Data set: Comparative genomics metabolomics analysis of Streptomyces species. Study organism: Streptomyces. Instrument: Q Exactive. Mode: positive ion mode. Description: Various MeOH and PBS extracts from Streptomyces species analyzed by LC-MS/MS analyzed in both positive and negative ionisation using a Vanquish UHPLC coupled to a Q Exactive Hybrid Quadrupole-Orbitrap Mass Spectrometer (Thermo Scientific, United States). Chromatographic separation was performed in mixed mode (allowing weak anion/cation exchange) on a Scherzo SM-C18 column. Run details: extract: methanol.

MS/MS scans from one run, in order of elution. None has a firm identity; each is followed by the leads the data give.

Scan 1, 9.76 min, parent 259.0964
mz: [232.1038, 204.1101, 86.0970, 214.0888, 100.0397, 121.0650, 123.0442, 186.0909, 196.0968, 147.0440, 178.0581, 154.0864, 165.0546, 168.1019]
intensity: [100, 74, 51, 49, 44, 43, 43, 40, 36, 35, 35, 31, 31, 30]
Small ions: 154.0864 C8H12NO2+, 123.0442 C7H7O2+, 121.0650 C8H9O+, 100.0397 C4H6NO2+, 86.0970 C5H12N+.

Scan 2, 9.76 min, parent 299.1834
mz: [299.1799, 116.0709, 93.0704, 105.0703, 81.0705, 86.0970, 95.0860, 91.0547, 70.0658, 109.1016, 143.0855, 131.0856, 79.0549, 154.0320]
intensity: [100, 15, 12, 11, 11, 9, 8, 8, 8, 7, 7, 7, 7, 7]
Small ions: 143.0855 C11H11+, 131.0856 C10H11+, 109.1016 C8H13+, 105.0703 C8H9+, 95.0860 C7H11+, 93.0704 C7H9+, 91.0547 C7H7+, 86.0970 C5H12N+, 81.0705 C6H9+, 79.0549 C6H7+. Possible markers: 91.0547 (benzyl or tropylium), 86.0970 (leucine or isoleucine immonium).

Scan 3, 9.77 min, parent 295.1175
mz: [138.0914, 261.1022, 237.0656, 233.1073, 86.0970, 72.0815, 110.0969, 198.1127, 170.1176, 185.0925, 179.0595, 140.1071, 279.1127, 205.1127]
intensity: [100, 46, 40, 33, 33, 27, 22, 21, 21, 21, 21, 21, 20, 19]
Likely calcium adduct ion: CaC10H22N3O3Na+. (p = 0.52)

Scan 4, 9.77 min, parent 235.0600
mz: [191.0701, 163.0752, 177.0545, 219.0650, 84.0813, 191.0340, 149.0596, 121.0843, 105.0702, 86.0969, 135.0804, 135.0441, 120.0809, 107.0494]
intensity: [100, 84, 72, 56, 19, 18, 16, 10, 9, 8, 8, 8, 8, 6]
Neutral losses: CO2 to 191.0701, C3H2O3 to 149.0596. Small ions: 107.0494 C7H7O+, 105.0702 C8H9+, 86.0969 C5H12N+, 84.0813 C5H10N+. Possible markers: 84.0813 (lysine or pipecolate immonium).

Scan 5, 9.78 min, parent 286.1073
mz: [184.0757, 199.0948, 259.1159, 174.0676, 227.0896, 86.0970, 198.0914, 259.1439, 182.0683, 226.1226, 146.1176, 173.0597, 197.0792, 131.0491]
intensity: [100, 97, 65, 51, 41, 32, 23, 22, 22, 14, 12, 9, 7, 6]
Small ions: 146.1176 C7H16NO2+, 131.0491 C9H7O+, 86.0970 C5H12N+.

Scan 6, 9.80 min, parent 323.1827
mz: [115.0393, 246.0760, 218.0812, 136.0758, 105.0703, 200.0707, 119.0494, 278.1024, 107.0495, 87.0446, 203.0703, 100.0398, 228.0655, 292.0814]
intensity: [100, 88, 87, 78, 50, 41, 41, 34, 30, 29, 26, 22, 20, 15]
Small ions: 136.0758 C8H10NO+, 115.0393 C5H7O3+, 107.0495 C7H7O+, 105.0703 C8H9+, 100.0398 C4H6NO2+, 87.0446 C4H7O2+. Possible markers: 136.0758 (tyrosine immonium).

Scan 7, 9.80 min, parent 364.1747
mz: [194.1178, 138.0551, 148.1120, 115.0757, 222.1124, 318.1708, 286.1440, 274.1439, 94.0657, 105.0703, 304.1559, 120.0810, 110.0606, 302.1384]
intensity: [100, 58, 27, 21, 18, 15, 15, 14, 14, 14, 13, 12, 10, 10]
Best ion formula, uncertain: C19H26NO6+. A better scan would help confirm this. (p = 0.88).
Possible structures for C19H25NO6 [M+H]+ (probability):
- CC=CC=CC=CC(O)=C1C(=O)C(CC(O)(C(=O)O)C(C)C)N(C)C1=O (in silico) 0.17
- other 0.83
Annotated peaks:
- m/z 94.0657 C6H8N+
- m/z 105.0703 C8H9+
- m/z 110.0606 C6H8NO+
- m/z 115.0757 C6H11O2+
- m/z 120.0810 C8H10N+
- m/z 138.0551 C7H8NO2+
- m/z 148.1120 C10H14N+
- m/z 194.1178 C11H16NO2+
- m/z 222.1124 C12H16NO3+
- m/z 274.1439 C16H20NO3+ loss of C3H6O3
- m/z 286.1440 C17H20NO3+ loss of C2H6O3
- m/z 304.1559 C17H22NO4+ loss of C2H4O2
- m/z 318.1708 C18H24NO4+ loss of CH2O2

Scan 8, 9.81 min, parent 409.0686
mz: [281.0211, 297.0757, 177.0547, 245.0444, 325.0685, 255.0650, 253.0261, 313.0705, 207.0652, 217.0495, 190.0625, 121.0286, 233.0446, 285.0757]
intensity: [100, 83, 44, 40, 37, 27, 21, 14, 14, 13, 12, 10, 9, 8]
Likely metal adduct ion. (p = 0.61)
